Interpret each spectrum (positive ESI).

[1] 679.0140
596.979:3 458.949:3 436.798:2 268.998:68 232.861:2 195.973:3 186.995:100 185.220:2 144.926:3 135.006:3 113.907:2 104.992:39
Probably not a sample metabolite as such: salt cluster ion, C16H24O16Na9+. It comes off at 3.4 min.

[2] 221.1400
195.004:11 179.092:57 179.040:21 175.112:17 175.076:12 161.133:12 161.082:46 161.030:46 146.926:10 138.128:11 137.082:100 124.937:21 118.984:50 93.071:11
Mass differences fit C3H6 to 179.092. Fragments with one fitting formula: 138.128 C9H16N+. Formula: undetermined. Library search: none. It comes off at 0.4 min.

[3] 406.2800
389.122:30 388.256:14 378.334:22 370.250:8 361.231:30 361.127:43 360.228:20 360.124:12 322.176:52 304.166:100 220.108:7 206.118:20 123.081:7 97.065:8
Formula: undetermined. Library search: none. It comes off at 6.7 min.

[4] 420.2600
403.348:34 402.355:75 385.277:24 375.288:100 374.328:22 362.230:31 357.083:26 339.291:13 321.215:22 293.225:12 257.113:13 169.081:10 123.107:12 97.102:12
Fragments with one fitting formula: 97.102 C7H13+. Formula: undetermined. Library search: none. It comes off at 5.9 min.

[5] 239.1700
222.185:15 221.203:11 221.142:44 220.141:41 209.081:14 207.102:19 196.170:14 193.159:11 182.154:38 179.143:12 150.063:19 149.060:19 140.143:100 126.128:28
Formula: undetermined. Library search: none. It comes off at 6.7 min.

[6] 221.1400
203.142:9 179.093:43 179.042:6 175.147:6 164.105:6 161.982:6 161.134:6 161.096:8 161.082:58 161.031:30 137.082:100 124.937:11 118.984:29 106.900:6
Mass differences fit C3H6 to 179.093. Tentative formulas, best first: C11H17N4O+, score 0.10. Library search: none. It comes off at 2.5 min.

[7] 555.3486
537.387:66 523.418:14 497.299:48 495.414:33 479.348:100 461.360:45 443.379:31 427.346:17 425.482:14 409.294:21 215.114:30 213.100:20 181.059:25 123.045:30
Mass differences fit C6H10O4 to 409.294. Fragments with one fitting formula: 123.045 C7H7O2+. Formula: undetermined. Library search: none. It comes off at 4.5 min.

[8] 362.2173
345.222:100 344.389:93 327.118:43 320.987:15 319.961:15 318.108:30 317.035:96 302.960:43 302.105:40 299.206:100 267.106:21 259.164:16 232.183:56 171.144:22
Formula: undetermined. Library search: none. It comes off at 0.4 min.

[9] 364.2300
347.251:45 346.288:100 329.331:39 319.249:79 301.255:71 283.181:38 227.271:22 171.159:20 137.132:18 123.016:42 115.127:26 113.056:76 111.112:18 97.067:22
Fragments with one fitting formula: 137.132 C10H17+. Formula: undetermined. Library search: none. It comes off at 5.3 min.

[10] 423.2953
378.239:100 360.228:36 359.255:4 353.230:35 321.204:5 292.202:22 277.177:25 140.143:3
Mass differences fit C2H7N to 378.239. Tentative formulas, best first: C22H39N4O4+, score 0.38. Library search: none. It comes off at 6.3 min.

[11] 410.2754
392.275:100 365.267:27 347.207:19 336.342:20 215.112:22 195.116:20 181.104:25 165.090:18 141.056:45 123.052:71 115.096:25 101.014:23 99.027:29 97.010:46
Ion formula probably C19H40NO8+. A better scan would help confirm this. Some main peaks are unassigned, so the spectrum may be mixed. It comes off at 5.2 min.

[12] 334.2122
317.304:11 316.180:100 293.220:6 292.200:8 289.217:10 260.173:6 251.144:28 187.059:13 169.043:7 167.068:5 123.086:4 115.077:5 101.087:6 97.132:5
Tentative formulas, best first: C18H28N3O3+, score 0.11. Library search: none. It comes off at 5.9 min.

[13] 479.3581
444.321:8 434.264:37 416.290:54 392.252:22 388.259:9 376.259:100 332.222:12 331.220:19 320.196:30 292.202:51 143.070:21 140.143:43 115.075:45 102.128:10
Fragments with one fitting formula: 140.143 C9H18N+, 102.128 C6H16N+. Formula: undetermined. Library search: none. It comes off at 7.1 min.

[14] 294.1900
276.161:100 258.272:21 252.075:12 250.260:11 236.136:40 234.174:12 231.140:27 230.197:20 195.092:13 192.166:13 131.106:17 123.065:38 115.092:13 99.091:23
Fragments with one fitting formula: 99.091 C5H11N2+. Formula: undetermined. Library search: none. It comes off at 4.5 min.

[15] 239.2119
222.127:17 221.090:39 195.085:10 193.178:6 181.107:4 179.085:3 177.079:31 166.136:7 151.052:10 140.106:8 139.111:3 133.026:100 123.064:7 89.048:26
Ion formula probably C14H27N2O+. This ion alone may not settle the call. Some main peaks are unassigned, so the spectrum may be mixed. It comes off at 3.9 min.

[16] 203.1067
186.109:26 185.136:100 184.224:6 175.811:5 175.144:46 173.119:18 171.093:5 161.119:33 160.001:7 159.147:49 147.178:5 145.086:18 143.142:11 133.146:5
The ion is C13H15O2+. A better scan would help confirm this. Some main peaks are unassigned, so the spectrum may be mixed. It comes off at 4.8 min.

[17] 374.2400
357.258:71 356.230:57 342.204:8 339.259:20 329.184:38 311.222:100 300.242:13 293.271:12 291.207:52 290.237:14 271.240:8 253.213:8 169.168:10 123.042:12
Mass differences fit H2O to 356.230, C2H7N to 329.184, C2H2O3 to 300.242. Formula: undetermined. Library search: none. It comes off at 6.0 min.

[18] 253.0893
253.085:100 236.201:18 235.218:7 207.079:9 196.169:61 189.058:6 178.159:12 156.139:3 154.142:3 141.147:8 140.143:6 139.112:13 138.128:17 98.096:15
Formula: undetermined. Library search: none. It comes off at 2.6 min.

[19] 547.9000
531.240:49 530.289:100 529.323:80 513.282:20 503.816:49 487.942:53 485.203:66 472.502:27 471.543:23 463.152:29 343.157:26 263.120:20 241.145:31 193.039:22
Formula: undetermined. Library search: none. It comes off at 1.8 min.

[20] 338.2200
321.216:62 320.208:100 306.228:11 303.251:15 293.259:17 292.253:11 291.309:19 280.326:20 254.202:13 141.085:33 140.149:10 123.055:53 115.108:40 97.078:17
Formula: undetermined. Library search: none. It comes off at 4.4 min.

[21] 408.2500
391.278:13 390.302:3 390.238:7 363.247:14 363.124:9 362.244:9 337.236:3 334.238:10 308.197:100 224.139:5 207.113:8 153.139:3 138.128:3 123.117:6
Fragments with one fitting formula: 123.117 C9H15+. Tentative formulas, best first: C21H34N3O5+, score 0.15. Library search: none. It comes off at 7.5 min.

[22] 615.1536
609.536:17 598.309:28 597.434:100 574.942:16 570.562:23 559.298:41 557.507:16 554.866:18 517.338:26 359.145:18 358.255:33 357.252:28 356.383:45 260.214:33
Ion formula probably C20H32N4O16P+. A better scan would help confirm this. Some main peaks are unassigned, so the spectrum may be mixed. It comes off at 2.7 min.

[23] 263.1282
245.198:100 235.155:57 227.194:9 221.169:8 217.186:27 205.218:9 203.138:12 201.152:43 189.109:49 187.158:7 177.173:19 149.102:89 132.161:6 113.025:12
The ion is C15H19O4+. A better scan would help confirm this. Some main peaks are unassigned, so the spectrum may be mixed. It comes off at 7.0 min.

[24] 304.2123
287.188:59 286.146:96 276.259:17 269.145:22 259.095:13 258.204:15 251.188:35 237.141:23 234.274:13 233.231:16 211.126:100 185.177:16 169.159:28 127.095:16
Mass differences fit NH3 to 287.188. Formula: undetermined. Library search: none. It comes off at 6.2 min.

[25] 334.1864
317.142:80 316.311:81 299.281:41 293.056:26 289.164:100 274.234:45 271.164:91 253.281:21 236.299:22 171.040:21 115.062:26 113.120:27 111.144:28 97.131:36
Mass differences fit CH3NO to 289.164. Formula: undetermined. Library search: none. It comes off at 0.7 min.

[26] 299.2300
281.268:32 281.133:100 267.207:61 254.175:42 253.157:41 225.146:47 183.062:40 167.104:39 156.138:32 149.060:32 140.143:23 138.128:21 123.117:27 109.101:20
Formula: undetermined. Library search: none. It comes off at 6.6 min.

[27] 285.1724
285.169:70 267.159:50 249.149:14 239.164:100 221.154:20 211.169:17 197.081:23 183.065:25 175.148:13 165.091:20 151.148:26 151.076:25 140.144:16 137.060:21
Fragments with one fitting formula: 151.148 C11H19+, 140.144 C9H18N+. Formula: undetermined. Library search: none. It comes off at 2.9 min.

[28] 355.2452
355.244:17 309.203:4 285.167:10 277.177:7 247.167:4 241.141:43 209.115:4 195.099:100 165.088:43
Tentative formulas, best first: C18H36NaO5+, score 0.11. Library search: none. It comes off at 4.7 min.

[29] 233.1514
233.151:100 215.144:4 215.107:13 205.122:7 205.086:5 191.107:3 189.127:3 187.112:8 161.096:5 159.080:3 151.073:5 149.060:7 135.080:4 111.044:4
Ion formula probably C13H22NaO2+. This ion alone may not settle the call. It comes off at 6.8 min.

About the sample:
Organism: Homo sapiens
Mass spectrometer: LTQ Orbitrap Velos
Study design: Lipidomics of primary human airway epithelial cells infected with icMERS-CoV or mock-infected, sampled over a 0-48 h time course. The study asks how the host lipid profile changes during coronavirus infection.
Treatment: mock infection
Time: 36 h
Method: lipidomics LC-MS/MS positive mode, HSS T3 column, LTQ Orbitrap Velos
Material: primary human airway epithelial cells
Project: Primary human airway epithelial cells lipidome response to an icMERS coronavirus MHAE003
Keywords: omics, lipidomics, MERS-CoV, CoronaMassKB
